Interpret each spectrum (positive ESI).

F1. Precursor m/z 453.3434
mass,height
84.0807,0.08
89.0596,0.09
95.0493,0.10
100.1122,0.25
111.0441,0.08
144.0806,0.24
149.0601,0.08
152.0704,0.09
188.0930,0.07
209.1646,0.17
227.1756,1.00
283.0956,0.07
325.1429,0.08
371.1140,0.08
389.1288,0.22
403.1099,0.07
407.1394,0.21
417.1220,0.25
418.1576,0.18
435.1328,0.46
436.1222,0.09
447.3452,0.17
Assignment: Tentative composition C24H45N4O4+. Elutes at 177 s.
Fragment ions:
  m/z 227.1756 C12H23N2O2+
  m/z 209.1646 C12H21N2O+
  m/z 152.0704 C8H10NO2+
  m/z 149.0601 C9H9O2+
  m/z 144.0806 C10H10N+
  m/z 111.0441 C6H7O2+
  m/z 100.1122 C6H14N+
  m/z 95.0493 C6H7O+
  m/z 84.0807 C5H10N+

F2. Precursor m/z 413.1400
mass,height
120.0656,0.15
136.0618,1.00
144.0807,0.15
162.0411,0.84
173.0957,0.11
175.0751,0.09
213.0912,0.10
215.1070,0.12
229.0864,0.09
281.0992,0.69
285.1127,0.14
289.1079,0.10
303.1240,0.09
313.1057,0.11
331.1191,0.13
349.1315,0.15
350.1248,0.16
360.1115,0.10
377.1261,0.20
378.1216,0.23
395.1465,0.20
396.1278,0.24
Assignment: [M+H]+ of C15H20N6O8; probably N6-Threonylcarbamoyladenosine, CC(O)C(NC(=O)Nc1ncnc2c1ncn2C1OC(CO)C(O)C1O)C(=O)O or a near isomer. This scan alone may not settle the call. Elutes at 179 s.
Fragment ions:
  m/z 313.1057 C14H13N6O3+
  m/z 281.0992 C10H13N6O4+
  m/z 175.0751 C11H11O2+
  m/z 162.0411 C6H4N5O+
  m/z 144.0807 C10H10N+
  m/z 136.0618 C5H6N5+
  m/z 120.0656 C4H10NO3+
Ranked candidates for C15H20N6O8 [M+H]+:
  N6-Threonylcarbamoyladenosine, CC(O)C(NC(=O)Nc1ncnc2c1ncn2C1OC(CO)C(O)C1O)C(=O)O (0.34)
  none of these (0.66)

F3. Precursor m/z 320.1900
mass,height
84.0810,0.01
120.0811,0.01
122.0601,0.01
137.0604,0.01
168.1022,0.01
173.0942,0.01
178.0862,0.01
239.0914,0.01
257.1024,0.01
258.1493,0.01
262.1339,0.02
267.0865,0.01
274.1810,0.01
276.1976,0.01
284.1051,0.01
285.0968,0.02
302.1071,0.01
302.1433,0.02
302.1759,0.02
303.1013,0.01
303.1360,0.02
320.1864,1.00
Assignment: Fragments with one fitting formula: 120.0811 C8H10N+, 84.0810 C5H10N+. No confident formula. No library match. Elutes at 179 s.

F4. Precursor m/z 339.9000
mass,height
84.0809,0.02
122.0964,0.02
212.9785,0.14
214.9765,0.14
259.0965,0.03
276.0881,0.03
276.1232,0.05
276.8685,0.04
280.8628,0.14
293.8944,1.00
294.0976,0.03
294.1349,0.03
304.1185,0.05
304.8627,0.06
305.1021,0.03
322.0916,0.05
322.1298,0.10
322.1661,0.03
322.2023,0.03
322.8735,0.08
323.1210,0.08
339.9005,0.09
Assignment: Reads as inorganic or metal-containing ion. Elutes at 180 s.

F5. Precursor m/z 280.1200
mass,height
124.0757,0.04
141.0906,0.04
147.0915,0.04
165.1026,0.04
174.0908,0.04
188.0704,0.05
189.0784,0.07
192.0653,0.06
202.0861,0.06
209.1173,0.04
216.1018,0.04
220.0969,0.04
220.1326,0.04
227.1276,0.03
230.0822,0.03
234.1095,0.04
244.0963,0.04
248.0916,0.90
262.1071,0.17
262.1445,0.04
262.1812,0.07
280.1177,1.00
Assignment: Ion C14H18NO5+, likely [M+H]+ of C14H17NO5; structure open. Elutes at 180 s.
Fragment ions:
  m/z 280.1177 precursor
  m/z 262.1071 C14H16NO4+ loss of H2O
  m/z 248.0916 C13H14NO4+ loss of CH4O
  m/z 220.0969 C12H14NO3+ loss of C2H4O2
  m/z 216.1018 C13H14NO2+ loss of CH2O2 + H2O
  m/z 209.1173 C12H17O3+ loss of C2HNO2
  m/z 202.0861 C12H12NO2+ loss of C2H6O3
  m/z 192.0653 C10H10NO3+ loss of C4H8O2
  m/z 188.0704 C11H10NO2+ loss of C3H8O3
  m/z 174.0908 C11H12NO+
  m/z 141.0906 C8H13O2+
  m/z 124.0757 C7H10NO+

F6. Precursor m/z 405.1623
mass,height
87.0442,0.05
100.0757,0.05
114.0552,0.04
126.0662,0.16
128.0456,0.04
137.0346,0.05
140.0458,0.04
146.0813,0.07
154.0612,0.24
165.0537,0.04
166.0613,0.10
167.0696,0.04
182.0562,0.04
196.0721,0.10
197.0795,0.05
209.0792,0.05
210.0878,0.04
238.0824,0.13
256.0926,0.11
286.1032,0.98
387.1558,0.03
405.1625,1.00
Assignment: Fragments with one fitting formula: 154.0612 C6H8N3O2+, 146.0813 C6H12NO3+, 126.0662 C5H8N3O+, 100.0757 C5H10NO+. Tentative formulas, best first: C15H25N4O9+, score 0.16. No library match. Elutes at 181 s.

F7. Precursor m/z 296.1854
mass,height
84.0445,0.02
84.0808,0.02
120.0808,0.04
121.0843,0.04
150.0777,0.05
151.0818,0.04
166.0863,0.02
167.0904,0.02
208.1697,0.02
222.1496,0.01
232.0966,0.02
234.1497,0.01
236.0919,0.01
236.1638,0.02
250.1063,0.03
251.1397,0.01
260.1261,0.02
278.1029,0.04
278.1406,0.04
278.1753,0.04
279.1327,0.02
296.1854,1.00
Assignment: Tentative composition C16H26NO4+. This scan alone may not settle the call. Elutes at 181 s.

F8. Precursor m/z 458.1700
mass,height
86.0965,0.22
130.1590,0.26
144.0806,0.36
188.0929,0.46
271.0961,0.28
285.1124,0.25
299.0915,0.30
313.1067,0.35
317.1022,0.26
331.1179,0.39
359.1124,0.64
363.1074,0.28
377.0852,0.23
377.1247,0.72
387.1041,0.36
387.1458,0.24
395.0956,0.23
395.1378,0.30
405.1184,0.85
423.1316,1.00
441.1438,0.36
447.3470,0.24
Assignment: Precursor loses NH3 to 441.1438, H2O + NH3 to 423.1316. Fragments with one fitting formula: 144.0806 C10H10N+, 130.1590 C8H20N+, 86.0965 C5H12N+. No confident formula. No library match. Elutes at 181 s.

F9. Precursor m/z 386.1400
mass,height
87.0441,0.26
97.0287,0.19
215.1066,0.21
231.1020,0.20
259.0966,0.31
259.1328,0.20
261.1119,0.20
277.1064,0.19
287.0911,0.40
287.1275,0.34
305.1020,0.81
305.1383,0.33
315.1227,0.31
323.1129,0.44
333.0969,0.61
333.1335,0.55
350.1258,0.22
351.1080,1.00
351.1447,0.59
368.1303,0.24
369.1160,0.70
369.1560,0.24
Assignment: Precursor loses H2O to 368.1303. Fragments with one fitting formula: 97.0287 C5H5O2+, 87.0441 C4H7O2+. No confident formula. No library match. Elutes at 182 s.

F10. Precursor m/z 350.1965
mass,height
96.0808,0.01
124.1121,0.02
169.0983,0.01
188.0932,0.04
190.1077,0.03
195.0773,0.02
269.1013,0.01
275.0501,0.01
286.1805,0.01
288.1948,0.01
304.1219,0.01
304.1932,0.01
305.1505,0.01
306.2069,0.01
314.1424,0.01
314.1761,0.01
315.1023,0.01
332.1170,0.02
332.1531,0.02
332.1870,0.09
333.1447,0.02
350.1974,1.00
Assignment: Tentative composition C19H28NO5+. Elutes at 182 s.
Fragment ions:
  m/z 350.1974 precursor
  m/z 332.1870 C19H26NO4+ loss of H2O
  m/z 314.1761 C19H24NO3+ loss of 2 H2O
  m/z 306.2069 C18H28NO3+ loss of CO2
  m/z 288.1948 C18H26NO2+ loss of CH2O3
  m/z 286.1805 C18H24NO2+ loss of CH2O2 + H2O
  m/z 190.1077 C8H16NO4+
  m/z 124.1121 C8H14N+
  m/z 96.0808 C6H10N+

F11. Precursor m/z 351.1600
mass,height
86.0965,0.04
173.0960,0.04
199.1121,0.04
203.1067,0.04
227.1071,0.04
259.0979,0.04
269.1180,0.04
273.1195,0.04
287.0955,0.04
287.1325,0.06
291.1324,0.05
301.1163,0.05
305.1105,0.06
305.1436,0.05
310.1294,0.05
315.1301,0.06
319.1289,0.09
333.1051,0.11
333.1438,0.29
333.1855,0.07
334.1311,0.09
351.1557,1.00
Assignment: Reads as calcium adduct ion (CaC16H27N2O4+). Elutes at 182 s.

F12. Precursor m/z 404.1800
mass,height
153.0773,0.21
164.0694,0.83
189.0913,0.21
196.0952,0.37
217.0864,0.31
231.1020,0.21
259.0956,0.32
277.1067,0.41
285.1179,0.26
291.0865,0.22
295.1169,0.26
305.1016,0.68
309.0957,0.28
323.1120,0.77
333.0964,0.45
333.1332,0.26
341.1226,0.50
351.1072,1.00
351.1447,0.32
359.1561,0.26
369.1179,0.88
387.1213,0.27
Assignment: Reads as metal adduct ion. Elutes at 185 s.

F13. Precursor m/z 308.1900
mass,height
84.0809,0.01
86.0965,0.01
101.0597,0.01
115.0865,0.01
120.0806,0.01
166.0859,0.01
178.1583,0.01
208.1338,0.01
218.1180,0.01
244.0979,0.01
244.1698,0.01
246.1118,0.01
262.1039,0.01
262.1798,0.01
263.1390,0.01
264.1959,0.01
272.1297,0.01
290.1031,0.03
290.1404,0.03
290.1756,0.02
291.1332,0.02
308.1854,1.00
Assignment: Fragments with one fitting formula: 120.0806 C8H10N+, 101.0597 C5H9O2+, 86.0965 C5H12N+, 84.0809 C5H10N+. No confident formula. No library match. Elutes at 185 s.

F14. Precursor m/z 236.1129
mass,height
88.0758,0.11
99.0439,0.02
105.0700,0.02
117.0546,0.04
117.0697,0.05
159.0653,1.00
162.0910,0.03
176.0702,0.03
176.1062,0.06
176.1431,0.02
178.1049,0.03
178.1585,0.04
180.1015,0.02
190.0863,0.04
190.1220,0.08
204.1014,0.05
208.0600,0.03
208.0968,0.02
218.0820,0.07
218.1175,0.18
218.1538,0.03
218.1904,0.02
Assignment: [M+NH4]+ of C9H14O6, probably triacetin, CC(=O)OCC(COC(C)=O)OC(C)=O. Elutes at 187 s.
Fragment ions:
  m/z 159.0653 C7H11O4+ loss of C2H7NO2
  m/z 117.0546 C5H9O3+
Ranked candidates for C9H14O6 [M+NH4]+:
  triacetin, CC(=O)OCC(COC(C)=O)OC(C)=O (0.79)
  1,1-diacetyloxypropan-2-yl acetate, CC(=O)OC(C)C(OC(C)=O)OC(C)=O (0.04)
  none of these (0.17)

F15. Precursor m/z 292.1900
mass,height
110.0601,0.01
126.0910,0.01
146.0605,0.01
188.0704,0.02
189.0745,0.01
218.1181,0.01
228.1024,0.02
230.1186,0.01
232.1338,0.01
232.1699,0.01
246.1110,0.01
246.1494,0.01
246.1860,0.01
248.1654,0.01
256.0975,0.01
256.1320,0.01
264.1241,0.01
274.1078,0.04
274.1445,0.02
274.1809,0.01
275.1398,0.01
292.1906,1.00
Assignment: Tentative composition C17H26NO3+. Elutes at 187 s.

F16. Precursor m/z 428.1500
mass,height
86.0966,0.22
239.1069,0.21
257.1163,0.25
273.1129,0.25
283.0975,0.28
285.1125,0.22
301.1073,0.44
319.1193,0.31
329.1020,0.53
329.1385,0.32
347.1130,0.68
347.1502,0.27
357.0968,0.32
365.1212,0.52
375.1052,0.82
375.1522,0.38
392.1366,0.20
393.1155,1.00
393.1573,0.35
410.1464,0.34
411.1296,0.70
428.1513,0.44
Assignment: Fragments with one fitting formula: 86.0966 C5H12N+. No confident formula. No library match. Elutes at 187 s.

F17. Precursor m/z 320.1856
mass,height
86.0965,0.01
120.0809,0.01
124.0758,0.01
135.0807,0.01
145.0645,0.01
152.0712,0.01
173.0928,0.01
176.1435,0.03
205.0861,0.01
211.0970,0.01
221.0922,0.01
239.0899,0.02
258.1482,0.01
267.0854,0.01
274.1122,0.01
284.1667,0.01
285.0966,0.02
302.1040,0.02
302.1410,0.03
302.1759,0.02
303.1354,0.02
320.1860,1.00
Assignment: Ion formula C18H26NO4+; adduct and structure open. This scan alone may not settle the call. Elutes at 188 s.

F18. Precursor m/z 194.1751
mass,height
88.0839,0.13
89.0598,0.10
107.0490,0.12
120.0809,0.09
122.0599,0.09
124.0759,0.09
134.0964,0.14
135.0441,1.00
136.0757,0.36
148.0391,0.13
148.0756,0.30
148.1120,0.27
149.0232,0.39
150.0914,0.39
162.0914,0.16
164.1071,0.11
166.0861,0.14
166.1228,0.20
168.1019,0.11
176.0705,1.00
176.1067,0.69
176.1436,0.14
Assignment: No confident formula. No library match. Elutes at 188 s.

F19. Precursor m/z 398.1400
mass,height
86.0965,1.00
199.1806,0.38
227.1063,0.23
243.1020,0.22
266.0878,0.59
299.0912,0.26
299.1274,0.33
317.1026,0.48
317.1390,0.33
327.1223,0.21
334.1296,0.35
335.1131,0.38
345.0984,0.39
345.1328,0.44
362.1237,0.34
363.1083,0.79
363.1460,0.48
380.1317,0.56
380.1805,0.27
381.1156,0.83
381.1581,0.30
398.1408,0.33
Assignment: Fragments with one fitting formula: 86.0965 C5H12N+. No confident formula. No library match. Elutes at 190 s.

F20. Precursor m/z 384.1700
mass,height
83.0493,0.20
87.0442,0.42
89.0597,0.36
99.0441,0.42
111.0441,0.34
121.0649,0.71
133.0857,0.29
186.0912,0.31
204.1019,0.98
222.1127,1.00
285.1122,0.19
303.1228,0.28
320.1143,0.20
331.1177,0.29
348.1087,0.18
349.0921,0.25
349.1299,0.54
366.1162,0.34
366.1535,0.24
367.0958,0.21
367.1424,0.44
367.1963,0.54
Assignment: Precursor loses NH3 to 367.1424. Fragments with one fitting formula: 133.0857 C6H13O3+, 121.0649 C8H9O+, 111.0441 C6H7O2+, 99.0441 C5H7O2+, 89.0597 C4H9O2+, 87.0442 C4H7O2+, 83.0493 C5H7O+. No confident formula. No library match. Elutes at 191 s.

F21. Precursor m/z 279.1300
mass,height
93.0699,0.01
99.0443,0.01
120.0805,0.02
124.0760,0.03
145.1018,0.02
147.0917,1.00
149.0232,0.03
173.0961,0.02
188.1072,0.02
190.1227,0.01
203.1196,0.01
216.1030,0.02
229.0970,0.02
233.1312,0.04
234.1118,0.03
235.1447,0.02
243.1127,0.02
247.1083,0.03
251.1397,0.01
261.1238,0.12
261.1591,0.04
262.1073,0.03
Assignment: Tentative formulas, best first: C9H19N4O6+, score 0.14. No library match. Elutes at 192 s.

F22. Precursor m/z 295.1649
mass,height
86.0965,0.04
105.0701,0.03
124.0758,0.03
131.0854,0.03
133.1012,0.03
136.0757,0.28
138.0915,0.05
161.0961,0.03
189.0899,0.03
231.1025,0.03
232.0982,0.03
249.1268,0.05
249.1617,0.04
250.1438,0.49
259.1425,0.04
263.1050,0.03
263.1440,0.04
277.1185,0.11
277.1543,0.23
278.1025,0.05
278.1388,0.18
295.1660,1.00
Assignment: [M+H]+ of C15H22N2O4; a weak lead is H-Tyr-Leu-OH, CC(C)CC(NC(=O)C(N)Cc1ccc(O)cc1)C(=O)O or something close to it. Likely class: Carboxylic acids and derivatives. Elutes at 193 s.
Fragment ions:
  m/z 295.1660 precursor
  m/z 278.1388 C15H20NO4+ loss of NH3
  m/z 277.1543 C15H21N2O3+ loss of H2O
  m/z 250.1438 C14H20NO3+ loss of CH3NO
  m/z 231.1025 C14H15O3+ loss of CH8N2O
  m/z 161.0961 C11H13O+
  m/z 138.0915 C8H12NO+
  m/z 136.0757 C8H10NO+
  m/z 133.1012 C10H13+
  m/z 131.0854 C10H11+
  m/z 124.0758 C7H10NO+
  m/z 105.0701 C8H9+
  m/z 86.0965 C5H12N+

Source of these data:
Source given for the study: environmental samples
Acquired on: Q Exactive
Setting: coral reef, Moorea
Material: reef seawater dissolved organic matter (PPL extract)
Extract: solid-phase extraction (PPL)
Study: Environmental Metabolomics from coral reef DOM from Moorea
